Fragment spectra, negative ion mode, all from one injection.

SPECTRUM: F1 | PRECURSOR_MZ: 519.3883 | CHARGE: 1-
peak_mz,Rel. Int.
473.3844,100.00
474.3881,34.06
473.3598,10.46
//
Tentative composition C28H55O8-. Estimated probability 0.72. Retention 9.4 min.
Fragment ions: 473.3844 C27H53O6- (CH2O2 lost)

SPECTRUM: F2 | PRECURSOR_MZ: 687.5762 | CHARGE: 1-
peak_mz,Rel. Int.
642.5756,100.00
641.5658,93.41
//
Likely inorganic or metal-containing ion. Estimated probability 0.80. Retention 9.4 min.

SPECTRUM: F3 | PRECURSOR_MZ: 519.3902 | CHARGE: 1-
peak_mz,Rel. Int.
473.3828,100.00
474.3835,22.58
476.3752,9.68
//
Composition C28H55O8-; not identified further. Retention 9.5 min.

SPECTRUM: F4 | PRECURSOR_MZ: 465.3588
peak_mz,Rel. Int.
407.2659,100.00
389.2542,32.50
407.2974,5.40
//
Tentative composition C28H49O5-. This ion alone may not settle the call. Some main peaks are unassigned, so the spectrum may be mixed. Retention 9.5 min.

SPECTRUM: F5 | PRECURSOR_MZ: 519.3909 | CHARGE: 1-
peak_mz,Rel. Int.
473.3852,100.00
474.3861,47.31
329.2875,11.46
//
Tentative composition C28H55O8-. Estimated probability 0.67. Retention 9.5 min.
Fragment ions: 473.3852 C27H53O6- (CH2O2 lost)

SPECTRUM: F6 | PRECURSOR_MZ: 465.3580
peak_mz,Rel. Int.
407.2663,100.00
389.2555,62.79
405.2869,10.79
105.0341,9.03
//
Tentative composition C28H49O5-. This ion alone may not settle the call. Some main peaks are unassigned, so the spectrum may be mixed. Retention 9.6 min.

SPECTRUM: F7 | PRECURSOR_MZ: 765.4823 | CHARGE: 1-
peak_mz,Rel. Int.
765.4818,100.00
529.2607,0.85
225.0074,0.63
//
Composition C39H73O12S-; not identified further. A better scan would help confirm this. Retention 9.6 min.

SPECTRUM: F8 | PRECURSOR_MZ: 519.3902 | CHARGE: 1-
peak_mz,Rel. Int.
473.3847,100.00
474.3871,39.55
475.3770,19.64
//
Composition C28H55O8-; not identified further. A better scan would help confirm this. Estimated probability 0.95. Retention 9.6 min.
Fragment ions: 473.3847 C27H53O6- (CH2O2 lost)

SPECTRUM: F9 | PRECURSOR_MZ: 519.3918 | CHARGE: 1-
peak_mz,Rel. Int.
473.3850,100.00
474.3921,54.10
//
Tentative composition C28H55O8-. Estimated probability 0.72. Retention 9.6 min.
Fragment ions: 473.3850 C27H53O6- (CH2O2 lost)

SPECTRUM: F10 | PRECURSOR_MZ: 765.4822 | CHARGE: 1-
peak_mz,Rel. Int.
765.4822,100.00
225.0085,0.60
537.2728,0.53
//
Likely the lipid SQDG 30:0 (C39H74O12S, [M-H]-). Estimated probability 0.72. Retention 9.6 min.
Fragment ions: 765.4822 precursor | 537.2728 C25H45O10S- | 225.0085 C6H9O7S-

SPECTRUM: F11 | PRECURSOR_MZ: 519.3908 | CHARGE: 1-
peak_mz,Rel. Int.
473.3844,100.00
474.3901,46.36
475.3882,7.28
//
Tentative composition C28H55O8-. Estimated probability 0.72. Retention 9.6 min.
Fragment ions: 473.3844 C27H53O6- (CH2O2 lost)

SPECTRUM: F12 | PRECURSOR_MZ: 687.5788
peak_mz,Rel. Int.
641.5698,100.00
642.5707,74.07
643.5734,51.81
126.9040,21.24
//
Tentative composition C40H79O8-. A better scan would help confirm this. Some main peaks are unassigned, so the spectrum may be mixed. Retention 9.6 min.

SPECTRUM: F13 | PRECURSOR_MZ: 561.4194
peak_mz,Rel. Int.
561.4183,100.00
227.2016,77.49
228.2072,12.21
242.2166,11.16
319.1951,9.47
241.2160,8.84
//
Tentative composition C31H61O6S-. Estimated probability 0.62. Retention 9.7 min.
Fragment ions: 561.4183 precursor | 319.1951 C16H31O4S- | 227.2016 C14H27O2-

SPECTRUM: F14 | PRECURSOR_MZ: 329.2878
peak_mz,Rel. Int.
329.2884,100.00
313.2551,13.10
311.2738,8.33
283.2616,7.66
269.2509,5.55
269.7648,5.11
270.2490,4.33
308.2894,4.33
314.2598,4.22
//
Tentative composition C20H41OS-. A better scan would help confirm this. Retention 9.7 min.

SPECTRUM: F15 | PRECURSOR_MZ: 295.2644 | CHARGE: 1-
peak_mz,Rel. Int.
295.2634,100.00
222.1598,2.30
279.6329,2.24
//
Tentative composition C19H35O2-. A better scan would help confirm this. Retention 9.7 min.

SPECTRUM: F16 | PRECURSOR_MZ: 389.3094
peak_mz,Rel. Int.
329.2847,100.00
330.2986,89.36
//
Tentative composition C22H45O3S-. This ion alone may not settle the call. Some main peaks are unassigned, so the spectrum may be mixed. Retention 9.8 min.

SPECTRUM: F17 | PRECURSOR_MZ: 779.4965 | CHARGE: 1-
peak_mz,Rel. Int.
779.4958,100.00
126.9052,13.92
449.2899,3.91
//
Tentative composition C40H75O12S-. A better scan would help confirm this. Retention 9.8 min.

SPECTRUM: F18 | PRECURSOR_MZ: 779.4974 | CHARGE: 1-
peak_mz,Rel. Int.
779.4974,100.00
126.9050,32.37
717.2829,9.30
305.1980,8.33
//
Tentative composition C40H75O12S-. A better scan would help confirm this. Retention 9.8 min.

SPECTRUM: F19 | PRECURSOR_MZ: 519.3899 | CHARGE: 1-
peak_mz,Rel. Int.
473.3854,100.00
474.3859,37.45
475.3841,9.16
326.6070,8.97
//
Tentative composition C28H55O8-. Estimated probability 0.72. Retention 9.8 min.
Fragment ions: 473.3854 C27H53O6- (CH2O2 lost)

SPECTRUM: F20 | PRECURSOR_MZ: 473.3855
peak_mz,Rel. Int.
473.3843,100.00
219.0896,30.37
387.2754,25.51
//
Tentative composition C27H53O6-. This ion alone may not settle the call. Retention 9.8 min.

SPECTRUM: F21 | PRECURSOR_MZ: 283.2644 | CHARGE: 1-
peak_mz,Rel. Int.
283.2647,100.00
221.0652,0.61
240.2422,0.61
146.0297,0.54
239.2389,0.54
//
Ion C18H35O2-, likely [M-H]- of C18H36O2; structure open. Retention 9.9 min.

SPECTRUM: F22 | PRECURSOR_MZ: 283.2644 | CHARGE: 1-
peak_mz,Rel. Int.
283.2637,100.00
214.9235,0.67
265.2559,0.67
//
Composition C18H35O2-; not identified further. A better scan would help confirm this. Retention 10.0 min.

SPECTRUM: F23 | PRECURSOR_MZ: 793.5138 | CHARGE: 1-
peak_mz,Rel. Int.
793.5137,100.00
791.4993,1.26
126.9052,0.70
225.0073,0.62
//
Tentative composition C41H77O12S-. A better scan would help confirm this. Retention 10.0 min.

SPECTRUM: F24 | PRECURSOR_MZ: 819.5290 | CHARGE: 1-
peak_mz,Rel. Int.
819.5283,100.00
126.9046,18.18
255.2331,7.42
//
Tentative composition C43H79O12S-. A better scan would help confirm this. Retention 10.0 min.

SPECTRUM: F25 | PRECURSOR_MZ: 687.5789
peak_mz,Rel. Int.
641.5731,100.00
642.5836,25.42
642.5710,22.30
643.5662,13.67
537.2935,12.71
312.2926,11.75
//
Likely inorganic or metal-containing ion. Estimated probability 0.80. Retention 10.0 min.

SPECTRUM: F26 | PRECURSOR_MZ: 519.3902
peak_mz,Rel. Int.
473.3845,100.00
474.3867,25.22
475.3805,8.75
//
Tentative composition C28H55O8-. Estimated probability 0.72. Retention 10.1 min.
Fragment ions: 473.3845 C27H53O6- (CH2O2 lost)

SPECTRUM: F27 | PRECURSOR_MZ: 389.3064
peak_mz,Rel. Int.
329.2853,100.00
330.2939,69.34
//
Composition C25H41O3-; not identified further. Estimated probability 0.98. Retention 10.1 min.
Candidates for C23H38O [M+CH3COO]-, with the chance of each: 3-heptadec-7-enylphenol, CCCCCCCCCC=CCCCCCCc1cccc(O)c1 (18%) | something else (82%)
Fragment ions: 330.2939 C23H38O-• | 329.2853 C23H37O- (C2H4O2 lost)

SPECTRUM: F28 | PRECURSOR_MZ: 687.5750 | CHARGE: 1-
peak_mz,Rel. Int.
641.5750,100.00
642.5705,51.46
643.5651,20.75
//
Likely inorganic or metal-containing ion. Estimated probability 0.80. Retention 10.2 min.

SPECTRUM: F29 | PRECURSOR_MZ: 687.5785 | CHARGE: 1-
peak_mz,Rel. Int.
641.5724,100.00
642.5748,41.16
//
Likely inorganic or metal-containing ion. Estimated probability 0.80. Retention 10.2 min.

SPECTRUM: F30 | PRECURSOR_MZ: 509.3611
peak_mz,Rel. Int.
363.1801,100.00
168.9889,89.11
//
Tentative composition C27H54ClO6-. This ion alone may not settle the call. Some main peaks are unassigned, so the spectrum may be mixed. Retention 10.3 min.

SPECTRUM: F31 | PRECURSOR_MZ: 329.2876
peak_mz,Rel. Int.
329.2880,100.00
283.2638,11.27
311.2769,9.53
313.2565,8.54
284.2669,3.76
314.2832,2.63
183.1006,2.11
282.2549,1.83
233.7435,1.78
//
Tentative composition C20H41OS-. A better scan would help confirm this. Retention 10.3 min.

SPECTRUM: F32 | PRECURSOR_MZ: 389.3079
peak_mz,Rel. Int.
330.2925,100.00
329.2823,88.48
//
Tentative composition C25H41O3-. A better scan would help confirm this. Estimated probability 0.69. Retention 10.3 min.
Fragment ions: 330.2925 C23H38O-•

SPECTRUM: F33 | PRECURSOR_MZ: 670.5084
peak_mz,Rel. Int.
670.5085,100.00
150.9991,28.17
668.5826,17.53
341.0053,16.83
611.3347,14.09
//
Tentative composition C38H72NO6S-. A better scan would help confirm this. Retention 10.3 min.

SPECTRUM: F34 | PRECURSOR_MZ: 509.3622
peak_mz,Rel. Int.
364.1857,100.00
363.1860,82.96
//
Tentative composition C27H54ClO6-. This ion alone may not settle the call. Some main peaks are unassigned, so the spectrum may be mixed. Retention 10.3 min.

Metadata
Organism: Asparagopsis taxiformis
Acquired on: Bruker timsTOF
Sampling year: 2021
Time: Fall
Extract: crude extract
Material: gametophyte thalli
This injection: site: Bat galim
Title: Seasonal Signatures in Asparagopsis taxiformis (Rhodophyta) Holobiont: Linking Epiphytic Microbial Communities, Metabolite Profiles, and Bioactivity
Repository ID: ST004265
